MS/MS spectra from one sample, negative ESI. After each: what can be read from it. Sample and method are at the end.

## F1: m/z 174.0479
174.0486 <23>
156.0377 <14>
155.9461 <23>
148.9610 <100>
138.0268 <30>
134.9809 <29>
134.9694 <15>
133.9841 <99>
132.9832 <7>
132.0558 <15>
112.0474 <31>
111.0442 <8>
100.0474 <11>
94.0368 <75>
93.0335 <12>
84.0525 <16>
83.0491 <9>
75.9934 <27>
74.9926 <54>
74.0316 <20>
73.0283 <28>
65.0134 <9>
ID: Mass differences fit C2H2O3 to 100.0474. No formula scored well. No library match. Elutes at 707 s. Energy setting: 35.

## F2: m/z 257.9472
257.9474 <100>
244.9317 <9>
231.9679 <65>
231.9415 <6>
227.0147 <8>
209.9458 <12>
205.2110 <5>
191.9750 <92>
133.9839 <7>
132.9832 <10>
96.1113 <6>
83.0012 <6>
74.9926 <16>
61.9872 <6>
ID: Likely inorganic or metal-containing ion. Estimated probability 0.80. Elutes at 707 s. Energy setting: 35.

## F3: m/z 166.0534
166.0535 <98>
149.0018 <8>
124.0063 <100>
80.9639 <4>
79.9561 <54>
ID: Mass differences fit C3H6 to 124.0063. Formula candidates: C5H12NO3S- (61% of fragment height). Top candidate: [M-H]- of C5H13NO3S. Assuming C5H12NO3S-: fragment formulas: 124.0063 C2H6NO3S-, 80.9639 HO3S-. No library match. The spectrum may be mixed. Elutes at 714 s. Energy setting: 35.

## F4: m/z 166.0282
166.0285 <38> (C3H8N3O3S- precursor)
149.0018 <8> (C3H5N2O3S-)
124.0063 <100> (C2H6NO3S-)
79.9562 <14>
ID: [M-H]- of C3H9N3O3S; best candidate, uncertain: 2-carbamimidamidoethanesulfonic acid, N=C(N)NCCS(=O)(=O)O. Class: Organic sulfonic acids and derivatives. Estimated probability 0.66. Elutes at 723 s. Energy setting: 35.
Chance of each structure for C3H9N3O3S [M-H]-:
  2-carbamimidamidoethanesulfonic acid, N=C(N)NCCS(=O)(=O)O: 0.66
  something else: 0.34

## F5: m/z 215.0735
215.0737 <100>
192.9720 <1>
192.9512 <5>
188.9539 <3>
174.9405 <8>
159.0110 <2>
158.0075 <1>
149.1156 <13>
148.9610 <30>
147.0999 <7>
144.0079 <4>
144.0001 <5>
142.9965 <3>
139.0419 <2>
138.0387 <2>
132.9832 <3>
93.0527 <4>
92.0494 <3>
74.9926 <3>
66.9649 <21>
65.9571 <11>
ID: No formula scored well. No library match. Elutes at 742 s. Energy setting: 35.

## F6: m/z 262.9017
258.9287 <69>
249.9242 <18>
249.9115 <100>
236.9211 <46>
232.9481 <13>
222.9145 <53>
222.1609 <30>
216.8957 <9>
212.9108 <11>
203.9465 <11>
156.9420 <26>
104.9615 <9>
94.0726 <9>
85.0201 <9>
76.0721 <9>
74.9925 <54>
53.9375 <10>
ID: Likely inorganic or metal-containing ion. Estimated probability 0.80. Elutes at 731 s. Energy setting: 35.

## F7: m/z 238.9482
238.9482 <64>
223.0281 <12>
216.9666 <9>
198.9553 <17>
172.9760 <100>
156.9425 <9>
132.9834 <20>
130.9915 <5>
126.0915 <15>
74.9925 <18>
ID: Likely inorganic or metal-containing ion. Estimated probability 0.80. Elutes at 735 s. Energy setting: 35.

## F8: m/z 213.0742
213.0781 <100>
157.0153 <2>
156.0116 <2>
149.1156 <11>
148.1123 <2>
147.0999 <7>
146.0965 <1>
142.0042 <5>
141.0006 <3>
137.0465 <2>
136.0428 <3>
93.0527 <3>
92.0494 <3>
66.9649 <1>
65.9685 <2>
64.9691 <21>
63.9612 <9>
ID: By mass alone: 92.0494 C6H6N-. No formula scored well. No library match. The spectrum may be mixed. Elutes at 742 s. Energy setting: 35.

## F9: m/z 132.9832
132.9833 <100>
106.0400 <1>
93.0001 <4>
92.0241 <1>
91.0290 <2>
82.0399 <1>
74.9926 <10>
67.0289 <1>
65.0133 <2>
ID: No formula scored well. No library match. Elutes at 725 s. Energy setting: 35.

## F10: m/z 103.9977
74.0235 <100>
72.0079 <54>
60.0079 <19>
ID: Mass differences fit CO2 to 60.0079. By mass alone: 72.0079 C2H2NO2-. No formula scored well. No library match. Elutes at 739 s. Energy setting: 35.

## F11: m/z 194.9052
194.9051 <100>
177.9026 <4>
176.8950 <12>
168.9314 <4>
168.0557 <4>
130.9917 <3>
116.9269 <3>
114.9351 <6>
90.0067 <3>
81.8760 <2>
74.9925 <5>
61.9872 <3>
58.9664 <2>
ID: Likely inorganic or metal-containing ion. Estimated probability 0.65. Elutes at 716 s. Energy setting: 35.

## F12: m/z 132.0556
132.0558 <88> (C7H6N3- precursor)
105.0447 <29> (C6H5N2-)
102.9222 <5>
93.0001 <4>
91.0290 <100> (C5H3N2-)
81.0446 <17>
74.9926 <15>
67.0290 <64> (C3H3N2-)
65.0134 <14> (C3HN2-)
64.0180 <6> (C4H2N-)
ID: Best ion formula, uncertain: C7H6N3-. The call may need more than this one scan. Estimated probability 0.65. Elutes at 713 s. Energy setting: 35.

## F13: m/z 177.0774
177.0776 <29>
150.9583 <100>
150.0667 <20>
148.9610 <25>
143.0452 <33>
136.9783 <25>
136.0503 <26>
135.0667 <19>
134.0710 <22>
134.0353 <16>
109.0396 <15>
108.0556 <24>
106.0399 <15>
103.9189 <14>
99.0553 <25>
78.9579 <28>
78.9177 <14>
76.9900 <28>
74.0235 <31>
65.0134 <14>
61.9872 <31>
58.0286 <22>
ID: Best ion formula, uncertain: C7H13O5-. Another ion of the same compound would help confirm this. Much of the strong signal is not assigned to this ion. Elutes at 748 s. Energy setting: 35.

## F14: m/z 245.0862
245.0865 <42> (C12H13N4S- precursor)
211.0983 <8> (C12H11N4-)
147.0666 <100> (C7H7N4-)
132.0557 <8> (C7H6N3-)
124.0215 <60> (C6H6NS-)
99.0261 <5> (C5H7S-)
ID: Ion C12H13N4S-, likely [M-H]- of C12H14N4S; structure open. Estimated probability 0.88. Elutes at 712 s. Energy setting: 35.

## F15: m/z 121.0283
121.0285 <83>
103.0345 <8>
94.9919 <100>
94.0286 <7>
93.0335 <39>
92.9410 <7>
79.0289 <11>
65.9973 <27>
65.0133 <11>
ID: Mass differences fit CO to 93.0335. By mass alone: 79.0289 C4H3N2-. No formula scored well. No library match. Elutes at 741 s. Energy setting: 35.

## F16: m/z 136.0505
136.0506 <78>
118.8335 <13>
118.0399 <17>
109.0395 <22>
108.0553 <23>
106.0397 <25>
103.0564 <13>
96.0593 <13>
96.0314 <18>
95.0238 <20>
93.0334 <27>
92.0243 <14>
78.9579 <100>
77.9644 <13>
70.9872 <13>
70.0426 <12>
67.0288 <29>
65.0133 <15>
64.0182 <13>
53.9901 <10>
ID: Best ion formula, uncertain: C6H6N3O-. A better scan would help confirm this. Elutes at 747 s. Energy setting: 35.

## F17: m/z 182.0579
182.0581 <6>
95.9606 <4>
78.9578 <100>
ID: Likely inorganic or metal-containing ion. Estimated probability 0.80. Elutes at 748 s. Energy setting: 35.

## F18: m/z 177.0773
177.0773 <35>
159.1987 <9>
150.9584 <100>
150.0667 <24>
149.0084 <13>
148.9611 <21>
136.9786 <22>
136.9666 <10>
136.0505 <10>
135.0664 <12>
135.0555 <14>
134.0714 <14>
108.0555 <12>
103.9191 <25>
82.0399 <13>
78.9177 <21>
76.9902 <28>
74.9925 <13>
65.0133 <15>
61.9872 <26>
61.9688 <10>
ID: Best ion formula, uncertain: C7H13O5-. Another ion of the same compound would help confirm this. Much of the strong signal is not assigned to this ion. Elutes at 712 s. Energy setting: 35.

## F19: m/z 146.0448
146.0449 <27> (C5H8NO4- precursor)
128.0342 <48> (C5H6NO3-)
102.0548 <100> (C4H8NO2-)
ID: [M-H]- of C5H9NO4, probably glutamic acid, NC(CCC(=O)O)C(=O)O. Estimated probability 0.90. Elutes at 745 s. Energy setting: 35.
Chance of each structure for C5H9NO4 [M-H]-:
  glutamic acid, NC(CCC(=O)O)C(=O)O: 0.90
  something else: 0.10

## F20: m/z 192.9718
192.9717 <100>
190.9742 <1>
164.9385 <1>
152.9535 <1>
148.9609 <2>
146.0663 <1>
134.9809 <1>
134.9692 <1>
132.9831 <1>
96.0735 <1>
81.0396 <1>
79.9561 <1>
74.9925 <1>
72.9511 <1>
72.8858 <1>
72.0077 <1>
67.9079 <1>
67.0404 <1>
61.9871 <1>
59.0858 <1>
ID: Likely inorganic or metal-containing ion. Estimated probability 0.65. Elutes at 723 s. Energy setting: 35.

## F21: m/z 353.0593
353.0598 <6> (C10H17N4O6S2- precursor)
177.0331 <100> (C5H9N2O3S-)
175.0175 <10> (C5H7N2O3S-)
143.0452 <46> (C5H7N2O3-)
99.0551 <12> (C4H7N2O-)
74.0235 <13> (C2H4NO2-)
58.0286 <6> (C2H4NO-)
ID: Tentatively Cys-Gly disulfide, NC(CSSCC(N)C(=O)NCC(=O)O)C(=O)NCC(=O)O or a related isomer (C10H18N4O6S2, [M-H]-). Estimated probability 0.52. Elutes at 741 s. Energy setting: 35.
Chance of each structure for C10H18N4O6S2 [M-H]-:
  Cys-Gly disulfide, NC(CSSCC(N)C(=O)NCC(=O)O)C(=O)NCC(=O)O: 0.48
  something else: 0.52

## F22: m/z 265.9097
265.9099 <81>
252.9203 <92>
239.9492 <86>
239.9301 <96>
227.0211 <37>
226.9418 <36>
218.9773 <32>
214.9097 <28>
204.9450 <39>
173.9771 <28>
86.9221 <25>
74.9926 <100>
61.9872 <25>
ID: Likely inorganic or metal-containing ion. Estimated probability 0.80. Elutes at 715 s. Energy setting: 35.

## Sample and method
MS platform: Q Exactive
Run type: standard
Method: HILIC negative mode DDA
Material: standard mix of compounds in water
This injection: sample source: Standards; chromatography: HILIC; SeQuant ZIC- pHILIC (150 x 2.1mm,5um)
Data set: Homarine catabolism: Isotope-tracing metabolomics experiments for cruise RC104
